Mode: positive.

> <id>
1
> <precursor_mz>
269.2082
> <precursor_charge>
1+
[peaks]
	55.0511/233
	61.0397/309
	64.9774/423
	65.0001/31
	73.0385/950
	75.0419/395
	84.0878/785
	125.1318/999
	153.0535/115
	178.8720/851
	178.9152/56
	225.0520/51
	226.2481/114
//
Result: Unknown.

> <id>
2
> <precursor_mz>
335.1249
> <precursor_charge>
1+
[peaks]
	71.0862/167 <C5H11+>
	91.0513/202
	91.0854/14
	200.9692/63
	212.8872/56
	228.9153/90
	256.9919/64
	257.0234/10
	335.1229/999 <C19H20NaO4+ (precursor)>
//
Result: Tentatively Benzyl butyl phthalate, CCCCOC(=O)c1ccccc1C(=O)OCc1ccccc1 or a related isomer (C19H20O4, [M+Na]+). Estimated probability 0.52.
Possible structures for C19H20O4 [M+Na]+ (probability): Benzyl butyl phthalate, CCCCOC(=O)c1ccccc1C(=O)OCc1ccccc1, p=52% | dibenzyl pentanedioate, O=C(CCCC(=O)OCc1ccccc1)OCc1ccccc1, p=7% | dibenzyl 2,2-dimethylpropanedioate, CC(C)(C(=O)OCc1ccccc1)C(=O)OCc1ccccc1, p=4% | not listed, p=37%

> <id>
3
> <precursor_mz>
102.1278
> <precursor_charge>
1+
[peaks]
	41.0386/85 <C3H5+ loss of C3H11N>
	44.0500/339 <C2H6N+ loss of C4H10>
	46.0297/49
	46.0656/513 <C2H8N+ loss of C4H8>
	58.0654/999 <C3H8N+ loss of C3H8>
	72.0812/210 <C4H10N+ loss of C2H6>
	73.9383/31
	74.0969/593 <C4H12N+ loss of C2H4>
	85.9393/39
	102.1277/515 <C6H16N+ (precursor)>
//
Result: Likely Triethylamine, CCN(CC)CC (C6H15N, [M+H]+). Class: Organonitrogen compounds. Estimated probability 0.80.
Possible structures for C6H15N [M+H]+ (probability): Triethylamine, CCN(CC)CC, p=80% | not listed, p=20%

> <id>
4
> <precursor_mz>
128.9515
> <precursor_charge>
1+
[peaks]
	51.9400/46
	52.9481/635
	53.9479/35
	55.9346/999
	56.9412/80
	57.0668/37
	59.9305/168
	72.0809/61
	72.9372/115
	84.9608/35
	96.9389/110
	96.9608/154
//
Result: Likely inorganic or metal-containing ion. Estimated probability 0.80.

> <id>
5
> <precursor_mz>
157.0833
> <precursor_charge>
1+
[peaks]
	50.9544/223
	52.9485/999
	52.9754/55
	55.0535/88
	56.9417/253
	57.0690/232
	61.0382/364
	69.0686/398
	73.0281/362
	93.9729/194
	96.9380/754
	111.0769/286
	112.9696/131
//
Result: Mass differences fit CH2O2 to 111.0769. Small ions: 57.0690 C4H9+, 55.0535 C4H7+.

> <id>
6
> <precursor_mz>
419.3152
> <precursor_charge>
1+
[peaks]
	46.0646/91
	57.0703/362 <C4H9+>
	69.0688/66 <C5H9+>
	71.0853/999 <C5H11+>
	85.1007/535 <C6H13+>
	86.1016/71
	90.9764/48
	122.0325/87
	149.0228/950 <C8H5O3+>
	206.0199/77
	279.8074/64
	280.8221/158
	314.0976/122
	325.8150/37
	355.0651/177
	355.9402/55
	373.3510/102
//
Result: Ion formula probably C26H43O4+. This spectrum alone may not be enough to confirm it. Estimated probability 0.75.

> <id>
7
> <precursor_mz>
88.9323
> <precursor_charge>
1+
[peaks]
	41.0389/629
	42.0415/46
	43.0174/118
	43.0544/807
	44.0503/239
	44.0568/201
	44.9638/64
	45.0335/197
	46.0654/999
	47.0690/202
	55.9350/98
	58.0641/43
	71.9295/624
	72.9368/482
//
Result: Probably not a sample metabolite as such: iron adduct ion, FeHO2+. Estimated probability 0.97.

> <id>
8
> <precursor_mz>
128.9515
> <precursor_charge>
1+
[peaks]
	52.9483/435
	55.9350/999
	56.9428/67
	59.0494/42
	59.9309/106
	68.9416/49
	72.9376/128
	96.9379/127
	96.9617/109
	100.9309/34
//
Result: Likely inorganic or metal-containing ion. Estimated probability 0.80.

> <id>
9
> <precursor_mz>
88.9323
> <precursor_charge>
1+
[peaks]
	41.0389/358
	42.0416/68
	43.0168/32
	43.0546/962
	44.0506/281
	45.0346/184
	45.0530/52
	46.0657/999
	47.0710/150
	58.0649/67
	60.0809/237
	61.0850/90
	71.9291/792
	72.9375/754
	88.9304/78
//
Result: Probably not a sample metabolite as such: iron adduct ion, FeHO2+. Estimated probability 0.97.

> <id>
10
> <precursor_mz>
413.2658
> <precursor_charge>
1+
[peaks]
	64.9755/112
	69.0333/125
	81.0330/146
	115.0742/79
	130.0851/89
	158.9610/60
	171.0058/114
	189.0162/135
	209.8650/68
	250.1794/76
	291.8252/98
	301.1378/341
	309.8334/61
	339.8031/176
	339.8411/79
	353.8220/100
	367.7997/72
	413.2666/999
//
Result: Ion formula probably C24H38NaO4+.

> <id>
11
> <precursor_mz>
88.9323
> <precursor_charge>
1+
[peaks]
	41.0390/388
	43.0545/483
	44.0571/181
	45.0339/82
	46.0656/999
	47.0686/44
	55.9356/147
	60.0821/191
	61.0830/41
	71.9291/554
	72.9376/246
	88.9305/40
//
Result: Probably not a sample metabolite as such: iron adduct ion, FeHO2+. Estimated probability 0.97.

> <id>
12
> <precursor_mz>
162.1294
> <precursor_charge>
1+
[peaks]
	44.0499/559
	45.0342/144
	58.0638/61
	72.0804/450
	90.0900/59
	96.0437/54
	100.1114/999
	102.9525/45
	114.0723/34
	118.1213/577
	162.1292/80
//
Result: Small ions: 100.1114 C6H14N+, 72.0804 C4H10N+, 44.0499 C2H6N+.

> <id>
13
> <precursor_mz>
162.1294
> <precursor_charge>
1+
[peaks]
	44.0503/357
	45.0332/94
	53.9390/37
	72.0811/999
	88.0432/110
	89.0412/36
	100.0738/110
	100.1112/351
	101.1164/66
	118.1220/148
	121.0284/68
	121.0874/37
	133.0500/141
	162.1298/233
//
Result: Small ions: 100.1112 C6H14N+, 72.0811 C4H10N+, 44.0503 C2H6N+.

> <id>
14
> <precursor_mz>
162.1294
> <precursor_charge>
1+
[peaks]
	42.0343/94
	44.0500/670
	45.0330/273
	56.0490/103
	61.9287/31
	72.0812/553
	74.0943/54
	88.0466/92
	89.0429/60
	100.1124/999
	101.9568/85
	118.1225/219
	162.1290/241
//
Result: Small ions: 100.1124 C6H14N+, 44.0500 C2H6N+, 42.0343 C2H4N+.

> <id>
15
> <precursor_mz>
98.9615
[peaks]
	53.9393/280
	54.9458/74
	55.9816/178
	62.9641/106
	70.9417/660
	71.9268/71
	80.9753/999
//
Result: Likely inorganic or metal-containing ion. Estimated probability 0.80.

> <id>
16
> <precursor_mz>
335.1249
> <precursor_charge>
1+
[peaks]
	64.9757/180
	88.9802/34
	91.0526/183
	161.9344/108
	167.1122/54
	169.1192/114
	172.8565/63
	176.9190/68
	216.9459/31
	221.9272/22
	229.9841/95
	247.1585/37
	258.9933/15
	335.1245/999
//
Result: C19H20NaO4+; most likely C19H20O4 as [M+Na]+. No structure assigned.

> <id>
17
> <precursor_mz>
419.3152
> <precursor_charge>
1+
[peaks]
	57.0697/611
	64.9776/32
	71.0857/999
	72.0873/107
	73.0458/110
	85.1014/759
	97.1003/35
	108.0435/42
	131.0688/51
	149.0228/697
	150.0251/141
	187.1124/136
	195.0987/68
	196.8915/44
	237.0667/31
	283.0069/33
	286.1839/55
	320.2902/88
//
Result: Formula candidates: C26H43O4+ (55% of fragment height). The first would be C26H42O4 as [M+H]+. If C26H43O4+: assigned ions: 187.1124 C13H15O+, 149.0228 C8H5O3+, 85.1014 C6H13+, 71.0857 C5H11+, 57.0697 C4H9+. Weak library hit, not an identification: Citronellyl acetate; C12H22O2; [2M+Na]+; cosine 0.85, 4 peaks.

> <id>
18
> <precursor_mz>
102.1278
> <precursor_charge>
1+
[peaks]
	41.0388/197 <C3H5+ loss of C3H11N>
	43.0546/38
	44.0501/244 <C2H6N+ loss of C4H10>
	46.0289/91
	46.0656/488 <C2H8N+ loss of C4H8>
	57.0691/40
	58.0653/999 <C3H8N+ loss of C3H8>
	72.0808/160 <C4H10N+ loss of C2H6>
	73.9381/40
	74.0966/587 <C4H12N+ loss of C2H4>
	102.1279/770 <C6H16N+ (precursor)>
//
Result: Likely Triethylamine, CCN(CC)CC (C6H15N, [M+H]+). Class: Organonitrogen compounds. Estimated probability 0.80.
Possible structures for C6H15N [M+H]+ (probability): Triethylamine, CCN(CC)CC, p=80% | not listed, p=20%

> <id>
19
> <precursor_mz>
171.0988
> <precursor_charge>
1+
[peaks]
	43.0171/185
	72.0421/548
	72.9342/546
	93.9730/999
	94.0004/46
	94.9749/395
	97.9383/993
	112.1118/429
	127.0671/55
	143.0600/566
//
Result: Small ions: 43.0171 C2H3O+.

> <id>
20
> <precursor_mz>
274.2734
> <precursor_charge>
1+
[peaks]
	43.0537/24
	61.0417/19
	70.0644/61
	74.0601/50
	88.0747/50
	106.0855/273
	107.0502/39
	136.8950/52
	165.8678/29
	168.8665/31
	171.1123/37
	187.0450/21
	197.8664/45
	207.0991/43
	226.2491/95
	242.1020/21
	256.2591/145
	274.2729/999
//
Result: [M+H]+ of C16H35NO2; probably Lauryldiethanolamine, CCCCCCCCCCCCN(CCO)CCO or a near isomer.

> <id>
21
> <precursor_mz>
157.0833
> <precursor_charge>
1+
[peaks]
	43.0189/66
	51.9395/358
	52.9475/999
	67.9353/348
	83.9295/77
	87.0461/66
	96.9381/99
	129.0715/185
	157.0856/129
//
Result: Likely inorganic or metal-containing ion. Estimated probability 0.80.

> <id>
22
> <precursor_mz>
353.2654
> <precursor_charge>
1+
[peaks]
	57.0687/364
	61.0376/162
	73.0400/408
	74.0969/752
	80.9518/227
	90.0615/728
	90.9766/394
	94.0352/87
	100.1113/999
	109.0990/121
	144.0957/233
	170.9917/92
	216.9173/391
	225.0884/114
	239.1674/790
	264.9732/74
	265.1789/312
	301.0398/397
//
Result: Small ions: 100.1113 C6H14N+, 74.0969 C4H12N+, 73.0400 C2H5N2O+, 57.0687 C4H9+.

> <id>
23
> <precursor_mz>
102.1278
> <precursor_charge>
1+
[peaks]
	41.0391/54 <C3H5+ loss of C3H11N>
	44.0499/154 <C2H6N+ loss of C4H10>
	46.0299/37
	46.0657/528 <C2H8N+ loss of C4H8>
	57.0695/62 <C4H9+ loss of C2H7N>
	58.0654/999 <C3H8N+ loss of C3H8>
	72.0812/160 <C4H10N+ loss of C2H6>
	74.0967/545 <C4H12N+ loss of C2H4>
	102.1278/647 <C6H16N+ (precursor)>
//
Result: Likely Triethylamine, CCN(CC)CC (C6H15N, [M+H]+). Estimated probability 0.80.
Possible structures for C6H15N [M+H]+ (probability): Triethylamine, CCN(CC)CC, p=80% | not listed, p=20%

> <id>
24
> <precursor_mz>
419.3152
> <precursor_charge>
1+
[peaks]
	57.0705/470 <C4H9+>
	71.0863/999 <C5H11+>
	72.0883/72
	85.1012/870 <C6H13+>
	121.0248/30
	122.0952/34
	127.1112/33
	127.1470/79 <C9H19+>
	149.0218/980
	241.9275/49
	243.8664/47
	259.1494/50
	327.8205/82
	339.8217/30
	351.2298/51
//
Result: Ion formula probably C26H43O4+. This spectrum alone may not be enough to confirm it. Estimated probability 0.71.

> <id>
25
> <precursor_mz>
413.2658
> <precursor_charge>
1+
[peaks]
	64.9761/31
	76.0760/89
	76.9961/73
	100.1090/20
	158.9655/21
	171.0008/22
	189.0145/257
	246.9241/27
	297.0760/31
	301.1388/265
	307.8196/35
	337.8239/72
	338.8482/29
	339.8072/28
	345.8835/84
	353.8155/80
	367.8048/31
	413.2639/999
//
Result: Tentatively Diisooctyl phthalate, CC(C)CCCCCOC(=O)c1ccccc1C(=O)OCCCCCC(C)C or a related isomer (C24H38O4, [M+Na]+).

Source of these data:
Organism or sample type: Homo sapiens
MS platform: 6545 Q-TOF LC/MS
Project: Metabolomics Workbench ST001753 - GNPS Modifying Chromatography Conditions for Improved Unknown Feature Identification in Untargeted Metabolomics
